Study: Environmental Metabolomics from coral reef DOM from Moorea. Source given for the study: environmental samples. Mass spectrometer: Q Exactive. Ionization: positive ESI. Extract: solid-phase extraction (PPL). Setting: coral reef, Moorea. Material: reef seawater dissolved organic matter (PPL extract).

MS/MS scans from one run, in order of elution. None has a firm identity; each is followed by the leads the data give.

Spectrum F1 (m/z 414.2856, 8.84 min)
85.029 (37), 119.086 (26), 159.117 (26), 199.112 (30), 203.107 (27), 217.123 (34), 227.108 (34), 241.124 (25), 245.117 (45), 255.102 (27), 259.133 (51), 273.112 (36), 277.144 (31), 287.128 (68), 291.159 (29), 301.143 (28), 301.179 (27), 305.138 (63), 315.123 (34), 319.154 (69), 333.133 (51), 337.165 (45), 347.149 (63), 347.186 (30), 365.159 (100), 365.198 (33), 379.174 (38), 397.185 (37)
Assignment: Ion formula probably C22H40NO6+. A better scan would help confirm this. Much of the strong signal is not assigned to this ion.

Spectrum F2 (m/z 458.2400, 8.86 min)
109.065 (19, C7H9O+), 111.044 (38, C6H7O2+), 115.075 (17, C6H11O2+), 129.055 (23, C6H9O3+), 135.081 (19, C9H11O+), 201.112 (100, C10H17O4+), 223.055 (20), 229.123 (21, C15H17O2+), 243.139 (17, C16H19O2+), 257.117 (19), 281.096 (76), 285.148 (18), 289.143 (18), 299.127 (17), 303.159 (22), 313.144 (19, C19H21O4+), 317.139 (24), 331.154 (26, C19H23O5+), 345.171 (17, C20H25O5+), 349.127 (18), 349.166 (27, C19H25O6+), 359.150 (23, C20H23O6+ (loss of C2H13NO3)), 363.183 (21), 377.160 (23, C20H25O7+ (loss of C2H11NO2)), 391.175 (29, C21H27O7+ (loss of CH9NO2)), 409.137 (25), 409.193 (35), 447.348 (18)
Assignment: Likely formula C22H32O9 ([M+NH4]+, ion C22H36NO9+). A better scan would help confirm this. Confidence 0.90.

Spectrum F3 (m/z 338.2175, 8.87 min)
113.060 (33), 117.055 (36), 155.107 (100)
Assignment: Candidate ion formulas, none certain: C15H32NO7+, score 0.61. The first would be C15H28O7 as [M+NH4]+. Assuming C15H32NO7+: assigned ions: 155.107 C9H15O2+, 117.055 C5H9O3+, 113.060 C6H9O2+.

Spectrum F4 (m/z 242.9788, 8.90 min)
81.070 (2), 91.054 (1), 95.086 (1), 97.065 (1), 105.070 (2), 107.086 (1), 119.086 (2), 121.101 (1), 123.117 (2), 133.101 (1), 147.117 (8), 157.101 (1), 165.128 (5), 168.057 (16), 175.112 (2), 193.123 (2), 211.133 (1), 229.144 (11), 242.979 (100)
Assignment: No confident match or formula.

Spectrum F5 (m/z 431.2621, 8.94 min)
81.070 (3, C6H9+), 85.065 (3, C5H9O+), 91.054 (3, C7H7+), 93.070 (3, C7H9+), 95.086 (3, C7H11+), 105.070 (4, C8H9+), 107.086 (5, C8H11+), 109.065 (4, C7H9O+), 111.044 (4, C6H7O2+), 119.086 (4, C9H11+), 121.065 (3, C8H9O+), 121.101 (4, C9H13+), 131.086 (3, C10H11+), 133.101 (4, C10H13+), 135.081 (3, C9H11O+), 143.086 (3, C11H11+), 145.101 (4, C11H13+), 154.053 (4), 157.101 (3, C12H13+), 159.081 (3, C11H11O+), 159.117 (3, C12H15+), 169.087 (3, C9H13O3+), 173.096 (4, C12H13O+), 209.133 (3, C16H17+), 242.978 (3), 301.105 (7), 353.175 (4), 431.261 (100, C20H40NaO8+ precursor)
Assignment: Likely formula C20H40O8 ([M+Na]+, ion C20H40NaO8+). This ion alone may not settle the call. Confidence 0.90.

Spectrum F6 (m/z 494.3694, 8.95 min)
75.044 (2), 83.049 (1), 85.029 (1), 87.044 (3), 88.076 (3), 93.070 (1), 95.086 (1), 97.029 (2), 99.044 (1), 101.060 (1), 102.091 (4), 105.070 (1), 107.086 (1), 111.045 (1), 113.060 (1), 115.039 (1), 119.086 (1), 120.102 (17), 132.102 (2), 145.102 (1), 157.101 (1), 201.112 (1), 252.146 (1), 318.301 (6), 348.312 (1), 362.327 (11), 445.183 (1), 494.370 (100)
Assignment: Neutral losses: C5H8O4 to 362.327. Candidate ion formulas, none certain: C25H52NO8+, score 0.79. Assuming C25H52NO8+: main product ions: 362.327 C20H44NO4+, 348.312 C19H42NO4+, 318.301 C18H40NO3+, 201.112 C10H17O4+, 157.101 C12H13+, 145.102 C11H13+, 119.086 C9H11+, 115.039 C5H7O3+, 113.060 C6H9O2+, 111.045 C6H7O2+, 107.086 C8H11+, 105.070 C8H9+, 101.060 C5H9O2+, 99.044 C5H7O2+, 97.029 C5H5O2+, 95.086 C7H11+, 93.070 C7H9+, 87.044 C4H7O2+, 85.029 C4H5O2+, 83.049 C5H7O+, 75.044 C3H7O2+.

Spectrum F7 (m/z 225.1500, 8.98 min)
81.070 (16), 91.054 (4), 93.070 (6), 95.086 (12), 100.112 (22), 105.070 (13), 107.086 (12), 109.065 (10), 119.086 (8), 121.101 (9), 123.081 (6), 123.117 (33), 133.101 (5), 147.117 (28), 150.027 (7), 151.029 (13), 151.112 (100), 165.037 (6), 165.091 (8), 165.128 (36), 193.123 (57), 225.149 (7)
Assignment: Neutral losses: CH4O to 193.123, C2H4O2 to 165.128. Low-mass fragments fit 165.128 C11H17O+, 165.091 C10H13O2+, 151.112 C10H15O+, 147.117 C11H15+, 123.117 C9H15+, 123.081 C8H11O+, 121.101 C9H13+, 119.086 C9H11+, 109.065 C7H9O+, 107.086 C8H11+, 105.070 C8H9+, 95.086 C7H11+, 93.070 C7H9+, 81.070 C6H9+.

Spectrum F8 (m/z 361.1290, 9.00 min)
81.070 (23, C6H9+), 93.070 (17, C7H9+), 97.065 (44, C6H9O+), 105.034 (95, C7H5O+), 107.086 (17, C8H11+), 115.076 (100, C6H11O2+), 119.086 (16, C9H11+), 127.039 (49, C6H7O3+), 129.018 (16, C5H5O4+), 149.059 (20, C9H9O2+), 157.102 (18, C12H13+), 171.117 (15, C13H15+), 195.117 (16, C15H15+), 223.114 (16), 227.108 (16, C15H15O2+), 241.123 (27, C16H17O2+), 253.086 (23, C16H13O3+), 255.137 (21), 269.116 (16), 269.154 (20), 283.134 (24, C18H19O3+ (loss of CH2O4)), 283.170 (29), 301.144 (20), 301.180 (16), 311.165 (19), 329.140 (18), 329.176 (29), 343.192 (22)
Assignment: Likely formula C19H20O7 ([M+H]+, ion C19H21O7+). A better scan would help confirm this. Confidence 0.91.

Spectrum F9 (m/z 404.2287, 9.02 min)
81.070 (9, C6H9+), 83.049 (10, C5H7O+), 93.070 (9, C7H9+), 101.060 (15, C5H9O2+), 107.086 (15, C8H11+), 111.044 (35, C6H7O2+), 119.086 (11, C9H11+), 123.081 (9, C8H11O+), 129.055 (18, C6H9O3+), 130.029 (15), 131.086 (9, C10H11+), 133.102 (10, C10H13+), 165.092 (9, C10H13O2+), 169.087 (15, C9H13O3+), 187.097 (75, C9H15O4+), 189.092 (9, C12H13O2+), 203.108 (10, C13H15O2+), 227.128 (9, C12H19O4+), 245.117 (12), 263.128 (11), 277.143 (14), 295.153 (9), 323.147 (16), 337.165 (12, C18H25O6+ (loss of CH9NO2)), 355.139 (11), 355.176 (13, C18H27O7+ (loss of CH7NO)), 373.187 (100, C18H29O8+ (loss of CH5N)), 387.107 (23)
Assignment: Ion formula probably C19H34NO8+. Confidence 0.75.

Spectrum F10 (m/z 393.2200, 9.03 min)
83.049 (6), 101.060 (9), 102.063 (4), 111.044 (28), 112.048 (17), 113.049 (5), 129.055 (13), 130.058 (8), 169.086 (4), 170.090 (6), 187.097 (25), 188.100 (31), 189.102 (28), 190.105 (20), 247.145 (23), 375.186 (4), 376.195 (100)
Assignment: Neutral losses: NH3 to 376.195. Low-mass fragments fit 129.055 C6H9O3+, 111.044 C6H7O2+, 101.060 C5H9O2+, 83.049 C5H7O+.

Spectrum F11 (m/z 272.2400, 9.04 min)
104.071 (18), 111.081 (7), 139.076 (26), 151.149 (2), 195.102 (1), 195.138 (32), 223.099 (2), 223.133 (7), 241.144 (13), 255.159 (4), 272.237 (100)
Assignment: No confident match or formula.

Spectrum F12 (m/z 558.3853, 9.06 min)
87.044 (15, C4H7O2+), 89.060 (64, C4H9O2+), 95.049 (9, C6H7O+), 99.044 (11, C5H7O2+), 107.086 (11, C8H11+), 109.065 (9, C7H9O+), 115.076 (5, C6H11O2+), 119.086 (9, C9H11+), 121.101 (5, C9H13+), 131.087 (4, C10H11+), 133.086 (39, C6H13O3+), 133.102 (12, C10H13+), 137.096 (8, C9H13O+), 139.112 (11, C9H15O+), 149.097 (10, C10H13O+), 159.081 (5, C11H11O+), 165.091 (5, C10H13O2+), 171.138 (100, C10H19O2+), 173.097 (5, C12H13O+), 177.113 (11, C8H17O4+), 181.086 (7, C10H13O3+), 183.139 (14, C11H19O2+), 185.097 (4, C13H13O+), 193.087 (8, C11H13O3+), 325.144 (4), 403.186 (12), 509.203 (10), 509.332 (10, C25H49O10+ (loss of CH7NO))
Assignment: [M+NH4]+ of C26H52O11; best candidate, uncertain: CCCCCCCC(=O)OCCOCCOCCOCCOCCOCCOCCOCCOCCO. A better scan would help confirm this. Confidence 0.67.
Ranked candidates for C26H52O11 [M+NH4]+: CCCCCCCC(=O)OCCOCCOCCOCCOCCOCCOCCOCCOCCO: 0.67; CCCCC(CC)C(=O)OCCOCCOCCOCCOCCOCCOCCOCCOCCO: 0.04; none of these: 0.29

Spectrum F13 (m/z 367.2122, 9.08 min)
161.060 (50, C10H9O2+), 217.123 (100, C14H17O2+), 251.047 (13), 261.149 (5, C16H21O3+)
Assignment: Likely formula C20H30O6 ([M+H]+, ion C20H31O6+). Confidence 0.75.

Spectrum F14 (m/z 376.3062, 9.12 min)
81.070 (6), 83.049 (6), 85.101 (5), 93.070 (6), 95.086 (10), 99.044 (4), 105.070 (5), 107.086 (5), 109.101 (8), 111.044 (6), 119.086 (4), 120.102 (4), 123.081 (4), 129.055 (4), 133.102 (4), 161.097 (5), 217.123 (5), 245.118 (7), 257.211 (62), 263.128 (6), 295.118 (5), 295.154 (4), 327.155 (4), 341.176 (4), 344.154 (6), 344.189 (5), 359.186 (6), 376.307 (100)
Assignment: Low-mass fragments fit 133.102 C10H13+, 129.055 C6H9O3+, 123.081 C8H11O+, 120.102 C5H14NO2+, 119.086 C9H11+, 111.044 C6H7O2+, 109.101 C8H13+, 107.086 C8H11+, 105.070 C8H9+, 99.044 C5H7O2+, 95.086 C7H11+, 93.070 C7H9+, 85.101 C6H13+, 83.049 C5H7O+, 81.070 C6H9+. Candidate ion formulas, none certain: C20H42NO5+, score 0.38.

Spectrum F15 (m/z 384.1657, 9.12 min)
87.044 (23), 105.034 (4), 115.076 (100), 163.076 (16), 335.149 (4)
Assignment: Candidate ion formulas, none certain: C18H26NO8+, score 0.74. The first would be C18H22O8 as [M+NH4]+. Assuming C18H26NO8+: fragment formulas: 163.076 C10H11O2+, 115.076 C6H11O2+, 105.034 C7H5O+, 87.044 C4H7O2+.

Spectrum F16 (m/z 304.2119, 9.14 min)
109.101 (36, C8H13+), 127.112 (100, C8H15O+), 286.253 (5)
Assignment: Likely formula C15H26O5 ([M+NH4]+, ion C15H30NO5+). Confidence 0.73.

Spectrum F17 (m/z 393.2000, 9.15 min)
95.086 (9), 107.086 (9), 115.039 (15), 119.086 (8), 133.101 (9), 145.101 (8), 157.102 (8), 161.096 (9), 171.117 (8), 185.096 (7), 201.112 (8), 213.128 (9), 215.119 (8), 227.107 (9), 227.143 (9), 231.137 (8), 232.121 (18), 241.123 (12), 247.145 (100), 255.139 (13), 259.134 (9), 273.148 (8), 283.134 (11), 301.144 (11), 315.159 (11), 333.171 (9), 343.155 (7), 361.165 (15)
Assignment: Low-mass fragments fit 171.117 C13H15+, 157.102 C12H13+, 145.101 C11H13+, 133.101 C10H13+, 119.086 C9H11+, 115.039 C5H7O3+, 107.086 C8H11+, 95.086 C7H11+. Candidate ion formulas, none certain: C18H30N2NaO6+, score 0.09.

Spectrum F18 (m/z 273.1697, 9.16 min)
83.049 (21, C5H7O+), 93.070 (17, C7H9+), 95.086 (21, C7H11+), 107.086 (21, C8H11+), 109.101 (20, C8H13+), 111.044 (100, C6H7O2+), 115.076 (56, C6H11O2+), 121.101 (28, C9H13+), 129.055 (35, C6H9O3+), 135.117 (20, C10H15+), 143.071 (52, C7H11O3+), 145.101 (25, C11H13+), 149.096 (17, C10H13O+), 153.127 (17, C10H17O+), 157.101 (20, C12H13+), 161.081 (81, C7H13O4+), 163.112 (41, C11H15O+), 171.117 (24, C13H15+), 181.123 (61, C11H17O2+ (loss of C3H8O3)), 185.133 (18), 191.107 (51, C12H15O2+ (loss of C2H10O3)), 199.113 (21), 209.118 (27, C12H17O3+ (loss of C2H8O2)), 213.089 (19), 213.128 (25), 214.159 (16), 227.127 (48), 255.252 (22)
Assignment: Ion formula probably C14H25O5+. Confidence 0.57.
Ranked candidates for C14H24O5 [M+H]+: dimethyl 4-oxododecanedioate, COC(=O)CCCCCCCC(=O)CCC(=O)OC: 0.10; dimethyl 6-oxododecanedioate, COC(=O)CCCCCC(=O)CCCCC(=O)OC: 0.04; methyl 4-[5-(4-methoxy-4-oxobutyl)oxolan-2-yl]butanoate, COC(=O)CCCC1CCC(CCCC(=O)OC)O1: 0.03; none of these: 0.83

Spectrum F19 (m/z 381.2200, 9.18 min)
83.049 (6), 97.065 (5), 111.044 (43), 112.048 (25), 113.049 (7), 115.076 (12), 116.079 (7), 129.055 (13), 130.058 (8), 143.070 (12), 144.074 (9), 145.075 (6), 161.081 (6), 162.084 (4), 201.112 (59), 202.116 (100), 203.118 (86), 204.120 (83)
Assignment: Low-mass fragments fit 161.081 C7H13O4+, 143.070 C7H11O3+, 129.055 C6H9O3+, 115.076 C6H11O2+, 111.044 C6H7O2+, 97.065 C6H9O+, 83.049 C5H7O+.
